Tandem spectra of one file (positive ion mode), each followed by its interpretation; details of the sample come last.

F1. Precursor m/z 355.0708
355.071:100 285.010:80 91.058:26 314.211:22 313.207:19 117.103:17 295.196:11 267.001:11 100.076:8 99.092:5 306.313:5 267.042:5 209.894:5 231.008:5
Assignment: Reads as siloxane background ion. This scan alone may not settle the call. Confidence 0.93. It comes off at 8.9 min.

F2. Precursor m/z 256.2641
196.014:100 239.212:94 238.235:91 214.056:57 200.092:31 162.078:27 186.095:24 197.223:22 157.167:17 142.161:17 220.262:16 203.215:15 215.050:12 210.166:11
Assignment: Ion formula probably C16H34NO+. This scan alone may not settle the call. Much of the strong signal is not assigned to this ion. It comes off at 9.0 min.

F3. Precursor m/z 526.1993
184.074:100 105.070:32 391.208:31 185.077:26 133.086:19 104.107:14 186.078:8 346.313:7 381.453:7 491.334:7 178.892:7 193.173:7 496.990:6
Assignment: Fragments with one fitting formula: 133.086 C6H13O3+, 105.070 C8H9+, 104.107 C5H14NO+. It comes off at 9.1 min.

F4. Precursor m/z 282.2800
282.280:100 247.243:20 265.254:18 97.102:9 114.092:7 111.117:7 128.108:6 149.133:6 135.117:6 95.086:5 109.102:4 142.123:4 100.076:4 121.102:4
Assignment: Tentatively the lipid FA 18:1 amide (C18H35NO, [M+H]+). Confidence 0.61. It comes off at 9.1 min.
Assigned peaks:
  95.086: C7H11+
  97.102: C7H13+
  100.076: C5H10NO+
  109.102: C8H13+
  111.117: C8H15+
  114.092: C6H12NO+
  121.102: C9H13+
  128.108: C7H14NO+
  135.117: C10H15+
  142.123: C8H16NO+
  149.133: C11H17+
  247.243: C18H31+ loss of H2O + NH3
  265.254: C18H33O+ loss of NH3
  282.280: C18H36NO+ precursor

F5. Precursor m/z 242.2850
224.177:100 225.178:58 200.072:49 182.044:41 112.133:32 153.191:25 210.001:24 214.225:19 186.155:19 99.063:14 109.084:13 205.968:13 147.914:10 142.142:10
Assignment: Ion formula probably C16H36N+. Much of the strong signal is not assigned to this ion. It comes off at 9.1 min.

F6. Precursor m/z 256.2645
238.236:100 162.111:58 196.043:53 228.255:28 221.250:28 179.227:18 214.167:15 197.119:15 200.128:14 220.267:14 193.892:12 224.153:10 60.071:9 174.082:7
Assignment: Ion formula probably C16H34NO+. This scan alone may not settle the call. Much of the strong signal is not assigned to this ion. It comes off at 9.2 min.

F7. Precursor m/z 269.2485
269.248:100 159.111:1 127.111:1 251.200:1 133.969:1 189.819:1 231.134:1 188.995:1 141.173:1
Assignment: Ion formula probably C17H33O2+. This scan alone may not settle the call. It comes off at 9.2 min.

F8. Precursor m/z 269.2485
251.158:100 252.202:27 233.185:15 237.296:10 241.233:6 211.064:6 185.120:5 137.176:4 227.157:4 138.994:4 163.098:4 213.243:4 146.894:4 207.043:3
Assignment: Ion formula C17H33O2+; adduct and structure open. This scan alone may not settle the call. Much of the strong signal is not assigned to this ion. It comes off at 9.2 min.

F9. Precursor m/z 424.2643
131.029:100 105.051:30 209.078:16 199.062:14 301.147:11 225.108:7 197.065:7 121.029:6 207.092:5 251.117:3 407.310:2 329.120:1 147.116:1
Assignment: Ion formula C30H34NO+; adduct and structure open. This scan alone may not settle the call. Much of the strong signal is not assigned to this ion. It comes off at 9.4 min.

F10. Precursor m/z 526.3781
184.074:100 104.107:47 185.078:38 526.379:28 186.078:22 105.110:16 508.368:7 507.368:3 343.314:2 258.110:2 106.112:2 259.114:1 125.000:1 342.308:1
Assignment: Ion formula probably C26H55NO7P+. What was isolated is the M+2 isotope of that ion. Confidence 0.80. It comes off at 9.4 min.

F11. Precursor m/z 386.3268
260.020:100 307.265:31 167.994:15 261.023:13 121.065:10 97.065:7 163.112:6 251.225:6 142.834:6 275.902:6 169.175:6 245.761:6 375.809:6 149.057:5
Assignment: Ion formula probably C22H44NO4+. This scan alone may not settle the call. It comes off at 9.4 min.

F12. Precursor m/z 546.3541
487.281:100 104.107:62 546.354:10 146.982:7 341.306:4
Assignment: Likely the lipid LPC 18:0 (C26H54NO7P, [M+Na]+). Confidence 0.70. It comes off at 9.5 min.
Assigned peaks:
  104.107: C5H14NO+
  146.982: C2H5NaO4P+
  341.306: C21H41O3+
  487.281: C23H45NaO7P+ loss of C3H9N
  546.354: C26H54NNaO7P+ precursor

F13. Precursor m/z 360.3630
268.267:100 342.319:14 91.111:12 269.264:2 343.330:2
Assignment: Ion formula probably C25H46N+. Much of the strong signal is not assigned to this ion. It comes off at 9.5 min.

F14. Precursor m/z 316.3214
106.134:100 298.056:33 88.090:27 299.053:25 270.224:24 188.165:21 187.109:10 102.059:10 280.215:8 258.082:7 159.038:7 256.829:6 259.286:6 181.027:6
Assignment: Ion formula probably C19H42NO2+. Much of the strong signal is not assigned to this ion. It comes off at 9.6 min.

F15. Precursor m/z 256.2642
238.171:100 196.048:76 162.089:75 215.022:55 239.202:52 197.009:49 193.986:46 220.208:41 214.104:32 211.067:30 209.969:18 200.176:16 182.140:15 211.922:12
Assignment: Ion formula probably C16H34NO+. This scan alone may not settle the call. Much of the strong signal is not assigned to this ion. It comes off at 9.6 min.

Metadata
Sample origin: Homo sapiens
MS platform: LTQ Orbitrap Velos
Run details: material: cells; strain: HEK293T-ACE2; treatment: SARS-CoV-2 infection (USA-WA1/2020)
Study: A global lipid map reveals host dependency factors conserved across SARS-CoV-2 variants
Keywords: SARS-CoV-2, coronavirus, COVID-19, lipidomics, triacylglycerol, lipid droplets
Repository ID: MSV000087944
